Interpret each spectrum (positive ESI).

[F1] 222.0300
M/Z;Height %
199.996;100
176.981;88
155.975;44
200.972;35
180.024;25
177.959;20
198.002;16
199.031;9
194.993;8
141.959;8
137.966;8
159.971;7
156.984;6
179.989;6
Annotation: No formula scored well. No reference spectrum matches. Eluted at 1.9 min.

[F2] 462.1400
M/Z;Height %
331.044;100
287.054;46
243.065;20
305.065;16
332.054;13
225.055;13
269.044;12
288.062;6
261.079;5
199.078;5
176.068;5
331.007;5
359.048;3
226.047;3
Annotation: Ranked ion formulas (unconfirmed): C22H24NO10+, score 0.77. If C22H24NO10+: fragments: 332.054 C19H10NO5+, 331.044 C16H11O8+, 305.065 C15H13O7+, 287.054 C15H11O6+, 269.044 C15H9O5+, 243.065 C14H11O4+, 225.055 C14H9O3+. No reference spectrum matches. Eluted at 0.4 min.

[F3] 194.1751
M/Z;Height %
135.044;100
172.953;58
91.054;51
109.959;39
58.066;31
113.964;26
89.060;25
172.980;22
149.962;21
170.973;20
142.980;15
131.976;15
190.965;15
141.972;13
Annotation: No formula scored well. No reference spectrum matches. Eluted at 1.5 min.

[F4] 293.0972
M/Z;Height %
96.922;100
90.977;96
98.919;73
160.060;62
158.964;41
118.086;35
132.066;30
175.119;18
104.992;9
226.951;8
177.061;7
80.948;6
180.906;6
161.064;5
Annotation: Ion formula probably C10H17N2O8+. Much of the strong signal is not assigned to this ion. Eluted at 0.2 min.

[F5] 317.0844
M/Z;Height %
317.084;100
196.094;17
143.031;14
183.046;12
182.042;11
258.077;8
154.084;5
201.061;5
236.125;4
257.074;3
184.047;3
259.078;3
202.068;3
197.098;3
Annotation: No formula scored well. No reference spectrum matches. Eluted at 0.4 min.

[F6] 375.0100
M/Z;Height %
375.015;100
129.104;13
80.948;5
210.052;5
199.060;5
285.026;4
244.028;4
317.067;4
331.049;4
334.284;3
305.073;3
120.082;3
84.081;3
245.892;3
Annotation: Small ions: 120.082 C8H10N+, 84.081 C5H10N+. No formula scored well. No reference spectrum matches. Eluted at 0.4 min.

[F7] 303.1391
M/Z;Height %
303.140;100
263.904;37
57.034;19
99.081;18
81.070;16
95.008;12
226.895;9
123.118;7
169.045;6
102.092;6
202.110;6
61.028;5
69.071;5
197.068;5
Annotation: Small ions: 102.092 C5H12NO+, 99.081 C6H11O+, 81.070 C6H9+, 69.071 C5H9+, 61.028 C2H5O2+, 57.034 C3H5O+. No formula scored well. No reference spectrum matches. Eluted at 2.1 min.

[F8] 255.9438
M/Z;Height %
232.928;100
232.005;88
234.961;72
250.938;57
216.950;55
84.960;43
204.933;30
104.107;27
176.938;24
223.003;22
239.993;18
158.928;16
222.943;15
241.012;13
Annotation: Reads as inorganic or metal-containing ion. Eluted at 0.2 min.

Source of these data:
Species: Homo sapiens
Acquired on: Q Exactive
Preparation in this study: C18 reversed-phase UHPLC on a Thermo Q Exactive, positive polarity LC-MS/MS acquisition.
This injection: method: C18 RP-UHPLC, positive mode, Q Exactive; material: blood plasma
Dataset: ONR HumanStudy
MassIVE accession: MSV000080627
